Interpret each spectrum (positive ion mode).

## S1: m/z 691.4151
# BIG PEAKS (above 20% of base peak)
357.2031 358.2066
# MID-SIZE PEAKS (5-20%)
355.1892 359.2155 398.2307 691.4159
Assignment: Best ion formula, uncertain: C40H60NaO8+. This scan alone may not settle the call. It comes off at 5.0 min.
Assigned peaks: 359.2155 C20H32NaO4+ | 691.4159 C40H60NaO8+ (precursor)

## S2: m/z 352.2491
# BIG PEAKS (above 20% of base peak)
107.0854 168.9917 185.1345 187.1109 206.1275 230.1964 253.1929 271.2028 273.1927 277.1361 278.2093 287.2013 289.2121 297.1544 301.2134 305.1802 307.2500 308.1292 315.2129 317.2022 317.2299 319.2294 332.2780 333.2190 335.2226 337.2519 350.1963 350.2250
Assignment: Best ion formula, uncertain: C20H34NO4+. It comes off at 5.2 min.

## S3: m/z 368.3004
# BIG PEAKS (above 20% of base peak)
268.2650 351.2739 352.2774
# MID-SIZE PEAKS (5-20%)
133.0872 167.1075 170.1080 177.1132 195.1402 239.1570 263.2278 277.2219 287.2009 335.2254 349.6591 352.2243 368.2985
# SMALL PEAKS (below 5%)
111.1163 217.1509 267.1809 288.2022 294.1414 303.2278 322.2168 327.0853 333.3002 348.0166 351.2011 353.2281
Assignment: Composition C18H42NO6+; not identified further. This scan alone may not settle the call. It comes off at 5.2 min.
Assigned peaks: 133.0872 C6H13O3+ | 167.1075 C10H15O2+ | 177.1132 C8H17O4+ (loss of C10H25NO2) | 268.2650 C17H34NO+ (loss of CH8O5) | 351.2739 C18H39O6+ (loss of NH3) | 368.2985 C18H42NO6+ (precursor)

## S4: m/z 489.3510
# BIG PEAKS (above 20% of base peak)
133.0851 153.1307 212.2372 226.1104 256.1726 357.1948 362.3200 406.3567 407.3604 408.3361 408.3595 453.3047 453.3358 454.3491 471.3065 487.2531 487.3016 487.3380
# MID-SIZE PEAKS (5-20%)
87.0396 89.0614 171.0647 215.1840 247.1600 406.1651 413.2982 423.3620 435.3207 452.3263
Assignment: Precursor loses 3 H2O to 435.3207. Fragments with one fitting formula: 89.0614 C4H9O2+. No confident formula. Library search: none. It comes off at 5.3 min.

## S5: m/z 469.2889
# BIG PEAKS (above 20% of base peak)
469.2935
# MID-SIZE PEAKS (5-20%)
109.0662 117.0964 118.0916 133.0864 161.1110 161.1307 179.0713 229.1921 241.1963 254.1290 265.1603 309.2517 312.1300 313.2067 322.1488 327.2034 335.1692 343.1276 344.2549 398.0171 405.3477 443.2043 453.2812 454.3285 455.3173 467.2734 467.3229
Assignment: Best ion formula, uncertain: C27H42NaO5+. This ion alone may not settle the call. It comes off at 5.5 min.

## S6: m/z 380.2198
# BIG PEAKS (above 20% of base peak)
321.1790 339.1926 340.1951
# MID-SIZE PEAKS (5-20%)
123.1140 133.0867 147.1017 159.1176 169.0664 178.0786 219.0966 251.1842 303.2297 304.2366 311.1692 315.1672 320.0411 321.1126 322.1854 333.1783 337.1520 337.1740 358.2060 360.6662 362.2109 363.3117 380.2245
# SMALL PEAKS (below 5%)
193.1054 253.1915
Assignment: Best ion formula, uncertain: C22H31NNaO3+. This ion alone may not settle the call. It comes off at 5.6 min.
Assigned peaks: 147.1017 C7H15O3+ | 159.1176 C12H15+ | 169.0664 C12H9O+ | 219.0966 C11H16NaO3+ (loss of C11H15N) | 303.2297 C20H31O2+ (loss of C2NNaO) | 321.1790 C20H26NaO2+ (loss of C2H5NO) | 333.1783 C21H26NaO2+ (loss of CH5NO) | 337.1740 C20H26NaO3+ (loss of C2H5N) | 362.2109 C22H29NNaO2+ (loss of H2O)

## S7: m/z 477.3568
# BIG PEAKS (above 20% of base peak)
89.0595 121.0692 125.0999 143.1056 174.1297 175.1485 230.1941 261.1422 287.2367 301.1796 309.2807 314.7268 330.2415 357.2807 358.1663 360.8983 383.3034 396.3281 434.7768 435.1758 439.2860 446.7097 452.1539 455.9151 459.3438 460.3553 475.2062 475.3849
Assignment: Best ion formula, uncertain: C29H49O5+. Much of the strong signal is not assigned to this ion. It comes off at 5.9 min.

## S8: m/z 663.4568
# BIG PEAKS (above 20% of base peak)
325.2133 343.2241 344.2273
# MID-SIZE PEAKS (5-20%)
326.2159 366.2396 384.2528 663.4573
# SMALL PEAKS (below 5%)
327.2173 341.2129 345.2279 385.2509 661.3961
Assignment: Tentative formulas, best first: C35H68O9P+ (94% of fragment height). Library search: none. It comes off at 6.3 min.

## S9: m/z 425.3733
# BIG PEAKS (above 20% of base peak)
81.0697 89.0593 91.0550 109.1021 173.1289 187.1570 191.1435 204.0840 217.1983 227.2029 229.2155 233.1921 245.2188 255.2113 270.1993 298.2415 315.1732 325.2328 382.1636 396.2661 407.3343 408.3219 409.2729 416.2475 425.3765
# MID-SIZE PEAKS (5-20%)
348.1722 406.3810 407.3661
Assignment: Precursor loses H2O to 407.3661. Tentative formulas, best first: C25H49N2O3+ (53% of fragment height). The first would be C25H48N2O3 as [M+H]+. If C25H49N2O3+: peaks explained: 407.3661 C25H47N2O2+, 233.1921 C16H25O+, 229.2155 C14H29O2+, 227.2029 C14H27O2+, 191.1435 C13H19O+, 173.1289 C8H17N2O2+, 109.1021 C8H13+, 91.0550 C7H7+, 81.0697 C6H9+. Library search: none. It comes off at 6.3 min.

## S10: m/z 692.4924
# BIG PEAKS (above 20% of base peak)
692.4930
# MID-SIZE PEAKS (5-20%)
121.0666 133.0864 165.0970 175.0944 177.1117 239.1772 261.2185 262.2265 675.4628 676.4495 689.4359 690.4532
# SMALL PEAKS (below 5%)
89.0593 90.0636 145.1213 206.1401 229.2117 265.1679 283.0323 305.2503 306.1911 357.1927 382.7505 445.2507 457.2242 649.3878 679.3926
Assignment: Precursor loses NH3 to 675.4628. Fragments with one fitting formula: 89.0593 C4H9O2+. No confident formula. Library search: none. It comes off at 6.7 min.

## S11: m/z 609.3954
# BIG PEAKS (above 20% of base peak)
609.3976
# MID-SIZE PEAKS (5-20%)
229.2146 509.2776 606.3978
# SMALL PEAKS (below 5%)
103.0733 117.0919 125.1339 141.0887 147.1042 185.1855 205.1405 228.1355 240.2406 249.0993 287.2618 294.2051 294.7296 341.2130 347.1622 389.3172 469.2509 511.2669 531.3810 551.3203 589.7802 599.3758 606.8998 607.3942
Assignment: Fragments with one fitting formula: 125.1339 C9H17+. No confident formula. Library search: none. It comes off at 6.7 min.

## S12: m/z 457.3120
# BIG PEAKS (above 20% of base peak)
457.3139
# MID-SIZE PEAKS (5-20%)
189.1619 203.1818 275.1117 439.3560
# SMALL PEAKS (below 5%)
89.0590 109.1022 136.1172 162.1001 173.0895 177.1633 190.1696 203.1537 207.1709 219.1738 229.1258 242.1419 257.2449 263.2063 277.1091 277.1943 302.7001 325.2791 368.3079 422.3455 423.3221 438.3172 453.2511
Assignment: Precursor loses H2S to 423.3221. Fragments with one fitting formula: 109.1022 C8H13+, 89.0590 C4H9O2+. No confident formula. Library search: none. It comes off at 6.9 min.

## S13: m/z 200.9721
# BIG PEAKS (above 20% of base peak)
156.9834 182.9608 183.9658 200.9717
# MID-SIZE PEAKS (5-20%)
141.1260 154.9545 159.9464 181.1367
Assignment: Precursor loses H2O to 182.9608, CO2 to 156.9834. Tentative formulas, best first: C4H6KN2O3S+ (66% of fragment height). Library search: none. It comes off at 8.0 min.

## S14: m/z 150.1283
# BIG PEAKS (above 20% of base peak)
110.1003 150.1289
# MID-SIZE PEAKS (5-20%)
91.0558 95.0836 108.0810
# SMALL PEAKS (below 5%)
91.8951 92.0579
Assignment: Best ion formula, uncertain: C10H16N+. It comes off at 8.5 min.
Assigned peaks: 91.0558 C7H7+ (loss of C3H9N) | 95.0836 C7H11+ (loss of C3H5N) | 108.0810 C7H10N+ (loss of C3H6) | 150.1289 C10H16N+ (precursor)

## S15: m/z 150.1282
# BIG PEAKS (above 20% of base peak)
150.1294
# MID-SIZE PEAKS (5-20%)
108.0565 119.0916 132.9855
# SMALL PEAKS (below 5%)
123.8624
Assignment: Best ion formula, uncertain: C10H16N+. This scan alone may not settle the call. It comes off at 9.2 min.

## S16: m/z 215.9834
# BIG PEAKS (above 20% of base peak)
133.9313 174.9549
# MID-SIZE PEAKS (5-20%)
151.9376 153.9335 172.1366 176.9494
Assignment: Likely inorganic or metal-containing ion. It comes off at 9.8 min.

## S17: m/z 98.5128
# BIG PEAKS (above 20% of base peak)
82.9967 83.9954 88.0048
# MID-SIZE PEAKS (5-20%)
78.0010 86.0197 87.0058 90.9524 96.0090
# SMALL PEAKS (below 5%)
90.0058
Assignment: No confident formula. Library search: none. It comes off at 10.0 min.

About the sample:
Organism or sample type: Homo sapiens
Instrument: maXis
Preparation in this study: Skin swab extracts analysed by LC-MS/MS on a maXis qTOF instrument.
Material: skin swab extract
Project: skin swabs
